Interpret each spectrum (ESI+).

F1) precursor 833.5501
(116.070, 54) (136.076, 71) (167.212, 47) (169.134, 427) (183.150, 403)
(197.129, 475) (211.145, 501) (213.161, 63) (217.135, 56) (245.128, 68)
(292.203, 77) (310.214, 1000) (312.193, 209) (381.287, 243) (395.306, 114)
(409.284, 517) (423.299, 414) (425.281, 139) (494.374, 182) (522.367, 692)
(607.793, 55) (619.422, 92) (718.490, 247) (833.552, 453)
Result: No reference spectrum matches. No formula scored well. By mass alone: 169.134 C9H17N2O+, 136.076 C8H10NO+, 116.070 C5H10NO2+. Retention 5.9 min.

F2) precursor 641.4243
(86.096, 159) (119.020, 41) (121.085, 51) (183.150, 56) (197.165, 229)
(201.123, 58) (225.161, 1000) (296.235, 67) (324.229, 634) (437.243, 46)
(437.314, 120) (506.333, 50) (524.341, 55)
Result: Best ion formula, uncertain: C31H57N6O8+. Another ion of the same compound would help confirm this. Retention 6.0 min.
Assigned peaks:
86.096: C5H12N+
183.150: C10H19N2O+
197.165: C11H21N2O+
201.123: C9H17N2O3+
225.161: C12H21N2O2+
506.333: C26H44N5O5+

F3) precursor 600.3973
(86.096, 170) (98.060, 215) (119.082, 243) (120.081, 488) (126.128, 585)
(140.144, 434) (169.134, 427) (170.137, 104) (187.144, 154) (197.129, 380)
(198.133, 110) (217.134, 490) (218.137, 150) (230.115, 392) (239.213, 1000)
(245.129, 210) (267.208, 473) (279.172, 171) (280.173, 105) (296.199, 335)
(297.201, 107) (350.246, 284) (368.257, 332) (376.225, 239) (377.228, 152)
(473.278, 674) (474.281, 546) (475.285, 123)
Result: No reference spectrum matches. Ranked ion formulas (unconfirmed): C29H54N5O8+ (score 0.11, explains 100%). By mass alone: 169.134 C9H17N2O+, 140.144 C9H18N+, 126.128 C8H16N+, 120.081 C8H10N+, 119.082 C4H11N2O2+, 98.060 C5H8NO+, 86.096 C5H12N+. Retention 6.1 min.

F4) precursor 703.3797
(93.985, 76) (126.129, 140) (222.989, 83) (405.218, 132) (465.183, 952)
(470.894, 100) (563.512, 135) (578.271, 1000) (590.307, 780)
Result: Likely formula C36H52N6O7 ([M+Na]+, ion C36H52N6NaO7+). Another ion of the same compound would help confirm this. Retention 5.9 min.
Assigned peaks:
578.271: C29H39N4NaO7+•
590.307: C33H45NNaO7+

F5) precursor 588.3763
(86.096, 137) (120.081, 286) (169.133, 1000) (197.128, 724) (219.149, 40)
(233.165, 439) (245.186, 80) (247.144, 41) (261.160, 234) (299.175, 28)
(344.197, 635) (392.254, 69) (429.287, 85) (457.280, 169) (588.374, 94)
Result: [M+H]+ of C31H49N5O6; a weak lead is CCC(C)C(NC(=O)C1CCCN1C(=O)C(N)Cc1ccccc1)C(=O)NC(CC(C)C)C(=O)NC(C(=O)O)C(C)C or something close to it. Likely class: Polypeptides. Retention 6.1 min.
Assigned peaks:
86.096: C5H12N+
120.081: C8H10N+
169.133: C9H17N2O+
197.128: C10H17N2O2+
233.165: C14H21N2O+
245.186: C12H25N2O3+
247.144: C14H19N2O2+
261.160: C15H21N2O2+
344.197: C19H26N3O3+
392.254: C21H34N3O4+
429.287: C24H37N4O3+
457.280: C25H37N4O4+
588.374: precursor

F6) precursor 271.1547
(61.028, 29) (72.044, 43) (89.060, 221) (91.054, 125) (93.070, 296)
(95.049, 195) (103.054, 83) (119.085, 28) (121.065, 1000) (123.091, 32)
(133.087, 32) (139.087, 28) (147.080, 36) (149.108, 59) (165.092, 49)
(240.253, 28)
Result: Likely 2-[2-[2-(2-phenoxyethoxy)ethoxy]ethoxy]ethanol, OCCOCCOCCOCCOc1ccccc1 (C14H22O5, [M+H]+). Likely class: Phenol ethers. Retention 6.0 min.
Assigned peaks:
89.060: C4H9O2+ from *CCOCCO
91.054: C7H7+
93.070: C7H9+
95.049: C6H7O+ from *Oc1ccccc1
103.054: C8H7+
121.065: C8H9O+ from *CCOc1ccccc1
165.092: C10H13O2+ from *CCOCCOc1ccccc1
Ranked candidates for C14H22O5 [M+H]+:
0.76 2-[2-[2-(2-phenoxyethoxy)ethoxy]ethoxy]ethanol, OCCOCCOCCOCCOc1ccccc1
0.24 not listed

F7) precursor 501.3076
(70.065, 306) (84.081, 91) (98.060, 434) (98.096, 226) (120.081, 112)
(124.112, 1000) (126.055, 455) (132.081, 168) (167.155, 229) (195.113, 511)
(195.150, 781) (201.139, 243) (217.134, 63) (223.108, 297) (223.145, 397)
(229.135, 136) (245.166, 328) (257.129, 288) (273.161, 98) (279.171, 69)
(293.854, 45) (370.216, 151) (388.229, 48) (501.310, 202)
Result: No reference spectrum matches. Ranked ion formulas (unconfirmed): C27H41N4O5+ (score 0.15, explains 100%). By mass alone: 167.155 C10H19N2+, 132.081 C9H10N+, 126.055 C6H8NO2+, 124.112 C8H14N+, 120.081 C8H10N+, 98.096 C6H12N+, 98.060 C5H8NO+, 84.081 C5H10N+, 70.065 C4H8N+. Retention 6.1 min.

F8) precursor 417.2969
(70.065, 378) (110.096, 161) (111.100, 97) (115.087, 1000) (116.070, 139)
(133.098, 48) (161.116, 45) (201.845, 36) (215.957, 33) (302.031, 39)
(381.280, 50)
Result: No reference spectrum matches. Ranked ion formulas (unconfirmed): C21H41N2O6+ (score 0.54, explains 66%). Top candidate: [M+H]+ of C21H40N2O6. Under C21H41N2O6+: peaks explained: 133.098 C5H13N2O2+, 116.070 C5H10NO2+, 115.087 C5H11N2O+, 110.096 C7H12N+, 70.065 C4H8N+. Retention 6.0 min.

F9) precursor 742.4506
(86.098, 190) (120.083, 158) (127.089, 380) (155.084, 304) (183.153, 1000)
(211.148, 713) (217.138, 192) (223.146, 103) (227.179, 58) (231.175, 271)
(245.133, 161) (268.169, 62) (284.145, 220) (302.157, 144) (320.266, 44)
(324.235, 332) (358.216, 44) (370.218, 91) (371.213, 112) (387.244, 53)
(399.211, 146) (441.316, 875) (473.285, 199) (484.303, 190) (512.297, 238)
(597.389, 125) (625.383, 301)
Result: Composition C38H60N7O8+; not identified further. Likely class: Polypeptides. Retention 6.0 min.
Assigned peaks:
211.148: C16H19+
227.179: C17H23+
231.175: C16H23O+
245.133: C19H17+
268.169: C18H22NO+
284.145: C9H22N3O7+
320.266: C14H34N5O3+
324.235: C11H30N7O4+

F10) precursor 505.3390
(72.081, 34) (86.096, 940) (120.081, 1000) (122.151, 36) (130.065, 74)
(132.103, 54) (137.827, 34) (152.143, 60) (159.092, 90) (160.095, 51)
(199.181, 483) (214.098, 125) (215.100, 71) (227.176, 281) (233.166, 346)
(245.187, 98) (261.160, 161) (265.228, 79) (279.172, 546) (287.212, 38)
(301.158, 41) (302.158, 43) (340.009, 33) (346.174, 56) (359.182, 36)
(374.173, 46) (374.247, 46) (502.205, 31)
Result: [M+H]+ of C27H44N4O5; a weak lead is CC(C)CC(N)C(=O)NC(CC(C)C)C(=O)NC(CC(C)C)C(=O)NC(Cc1ccccc1)C(=O)O or something close to it. Likely class: Polypeptides. Retention 6.1 min.
Assigned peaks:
86.096: C5H12N+
120.081: C8H10N+
130.065: C9H8N+
132.103: C6H14NO2+
152.143: C10H18N+
159.092: C10H11N2+
199.181: C11H23N2O+
214.098: C12H12N3O+
227.176: C12H23N2O2+
233.166: C14H21N2O+
245.187: C12H25N2O3+
261.160: C15H21N2O2+
265.228: C16H29N2O+
279.172: C15H23N2O3+
374.247: C26H32NO+
Ranked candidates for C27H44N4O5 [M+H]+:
0.15 CC(C)CC(N)C(=O)NC(CC(C)C)C(=O)NC(CC(C)C)C(=O)NC(Cc1ccccc1)C(=O)O
0.06 CCC(C)C(N)C(=O)NC(C(=O)NC(C(=O)NC(Cc1ccccc1)C(=O)O)C(C)CC)C(C)CC
0.79 not listed

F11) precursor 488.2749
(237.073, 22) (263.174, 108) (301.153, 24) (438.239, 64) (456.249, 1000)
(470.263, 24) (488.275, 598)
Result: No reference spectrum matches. Ranked ion formulas (unconfirmed): C22H44NNaO7P+ (score 0.83, explains 95%). Top candidate: [M+Na]+ of C22H44NO7P. Mass differences fit CH4O to 456.249. Retention 6.0 min.

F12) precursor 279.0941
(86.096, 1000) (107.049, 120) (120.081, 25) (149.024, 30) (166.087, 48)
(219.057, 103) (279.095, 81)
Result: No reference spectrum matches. Ranked ion formulas (unconfirmed): C14H13F2N2O2+ (score 0.31, explains 94%). By mass alone: 107.049 C7H7O+, 86.096 C5H12N+. Retention 6.0 min.

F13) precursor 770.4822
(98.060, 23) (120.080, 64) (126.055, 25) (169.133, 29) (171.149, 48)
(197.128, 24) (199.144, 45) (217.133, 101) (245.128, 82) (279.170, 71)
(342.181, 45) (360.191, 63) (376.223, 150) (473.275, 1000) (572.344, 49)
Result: Likely formula C40H63N7O8 ([M+H]+, ion C40H64N7O8+). Retention 6.1 min.
Assigned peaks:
120.080: C8H10N+
171.149: C9H19N2O+
199.144: C10H19N2O2+
217.133: C13H17N2O+
245.128: C14H17N2O2+
279.170: C15H23N2O3+
342.181: C19H24N3O3+
360.191: C19H26N3O4+
473.275: C25H37N4O5+
572.344: C30H46N5O6+
Ranked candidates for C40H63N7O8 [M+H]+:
0.14 CC(C)CC(NC(=O)C(Cc1ccccc1)NC(=O)C1CCCN1C(=O)C1CCCN1C(=O)C(NC(=O)C(NC(=O)C(N)C(C)C)C(C)C)C(C)C)C(=O)O (in silico)
0.86 not listed

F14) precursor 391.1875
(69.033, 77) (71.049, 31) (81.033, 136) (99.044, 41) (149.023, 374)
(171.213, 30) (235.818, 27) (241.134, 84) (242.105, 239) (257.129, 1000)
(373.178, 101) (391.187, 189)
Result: Likely formula C20H26N2O6 ([M+H]+, ion C20H27N2O6+). Retention 6.0 min.
Assigned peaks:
69.033: C4H5O+
81.033: C5H5O+
99.044: C5H7O2+
149.023: C8H5O3+
241.134: C15H17N2O+
242.105: C14H14N2O2+•
257.129: C15H17N2O2+
373.178: C20H25N2O5+
391.187: precursor

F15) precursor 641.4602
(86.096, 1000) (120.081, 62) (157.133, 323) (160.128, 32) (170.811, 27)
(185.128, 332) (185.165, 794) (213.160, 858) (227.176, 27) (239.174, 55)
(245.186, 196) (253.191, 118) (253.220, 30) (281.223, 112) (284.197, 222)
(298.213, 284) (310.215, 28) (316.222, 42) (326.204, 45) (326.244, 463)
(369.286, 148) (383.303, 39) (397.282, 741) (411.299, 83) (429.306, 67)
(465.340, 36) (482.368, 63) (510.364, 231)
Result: [M+H]+ of C32H60N6O7; a weak lead is CCC(C)C(N)C(=O)NC(C(=O)NC(C)C(=O)NC(C(=O)NC(CC(C)C)C(=O)NC(C(=O)O)C(C)CC)C(C)CC)C(C)C or something close to it. Likely class: Carboxylic acids and derivatives. Retention 6.1 min.
Assigned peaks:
86.096: C5H12N+
120.081: C8H10N+
157.133: C8H17N2O+
185.128: C9H17N2O2+
185.165: C10H21N2O+
213.160: C11H21N2O2+
245.186: C12H25N2O3+
253.191: C14H25N2O2+
281.223: C16H29N2O2+
284.197: C14H26N3O3+
298.213: C15H28N3O3+
316.222: C15H30N3O4+
326.204: C11H28N5O6+
326.244: C17H32N3O3+
369.286: C19H37N4O3+
397.282: C20H37N4O4+
429.306: C21H41N4O5+
482.368: C25H48N5O4+
510.364: C26H48N5O5+

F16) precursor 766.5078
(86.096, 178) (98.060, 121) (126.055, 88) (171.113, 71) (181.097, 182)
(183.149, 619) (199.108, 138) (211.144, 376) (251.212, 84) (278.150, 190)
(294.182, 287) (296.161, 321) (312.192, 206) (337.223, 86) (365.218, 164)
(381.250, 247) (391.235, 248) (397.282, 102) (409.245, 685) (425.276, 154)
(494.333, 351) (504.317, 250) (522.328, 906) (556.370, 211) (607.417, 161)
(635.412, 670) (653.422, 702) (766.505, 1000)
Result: Likely formula C38H67N7O9 ([M+H]+, ion C38H68N7O9+). Retention 5.9 min.
Assigned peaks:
86.096: C5H12N+
98.060: C5H8NO+
126.055: C6H8NO2+
171.113: C8H15N2O2+
181.097: C9H13N2O2+
183.149: C10H19N2O+
199.108: C9H15N2O3+
211.144: C11H19N2O2+
251.212: C15H27N2O+
278.150: C14H20N3O3+
294.182: C15H24N3O3+
391.235: C20H31N4O4+
522.328: C26H44N5O6+
556.370: C27H50N5O7+
607.417: C31H55N6O6+
635.412: C32H55N6O7+
653.422: C32H57N6O8+
766.505: precursor

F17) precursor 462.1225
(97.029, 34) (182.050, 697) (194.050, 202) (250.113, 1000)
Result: Likely 2-methylthio-N(6)-dimethylallyladenine 5'-monophosphate, CSc1nc(NCC=C(C)C)c2ncn(C3OC(COP(=O)(O)O)C(O)C3O)c2n1 (C16H24N5O7PS, [M+H]+). Likely class: Purine nucleotides. Retention 6.0 min.
Assigned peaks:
182.050: C6H8N5S+
194.050: C7H8N5S+
250.113: C11H16N5S+ from *n1cnc2c(NCC=C(C)C)nc(SC)nc21
Ranked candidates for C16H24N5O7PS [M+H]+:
0.76 2-methylthio-N(6)-dimethylallyladenine 5'-monophosphate, CSc1nc(NCC=C(C)C)c2ncn(C3OC(COP(=O)(O)O)C(O)C3O)c2n1
0.24 not listed

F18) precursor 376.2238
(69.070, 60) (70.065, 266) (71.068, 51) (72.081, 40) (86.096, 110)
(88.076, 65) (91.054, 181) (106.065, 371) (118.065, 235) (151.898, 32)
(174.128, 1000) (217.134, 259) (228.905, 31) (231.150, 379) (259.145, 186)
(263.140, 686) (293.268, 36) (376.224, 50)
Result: Best ion formula, uncertain: C20H30N3O4+. Likely class: Carboxylic acids and derivatives. Retention 6.1 min.
Assigned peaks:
69.070: C5H9+
70.065: C4H8N+
72.081: C4H10N+
86.096: C5H12N+
88.076: C4H10NO+
91.054: C7H7+
106.065: C7H8N+
118.065: C8H8N+
174.128: C12H16N+
217.134: C13H17N2O+
231.150: C14H19N2O+
259.145: C15H19N2O2+
263.140: C14H19N2O3+
376.224: precursor

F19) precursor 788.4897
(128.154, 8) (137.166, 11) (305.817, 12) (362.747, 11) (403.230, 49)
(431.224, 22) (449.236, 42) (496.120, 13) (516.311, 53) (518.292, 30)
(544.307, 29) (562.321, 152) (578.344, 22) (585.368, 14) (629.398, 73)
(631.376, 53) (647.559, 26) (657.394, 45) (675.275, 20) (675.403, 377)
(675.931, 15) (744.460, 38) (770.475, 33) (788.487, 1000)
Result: Likely formula C38H67N7O9 ([M+Na]+, ion C38H67N7NaO9+). Another ion of the same compound would help confirm this. Retention 5.9 min.
Assigned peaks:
516.311: C20H43N7NaO7+
629.398: C31H54N6NaO6+
631.376: C30H52N6NaO7+
657.394: C32H54N6NaO7+
675.403: C32H56N6NaO8+
744.460: C36H63N7NaO8+
788.487: precursor

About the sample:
Sample origin: Burkholderia
Acquired on: Orbitrap ID-X
Method: Orbitrap ID-X LC-MS/MS
Medium: M20
Extract: butanol
Data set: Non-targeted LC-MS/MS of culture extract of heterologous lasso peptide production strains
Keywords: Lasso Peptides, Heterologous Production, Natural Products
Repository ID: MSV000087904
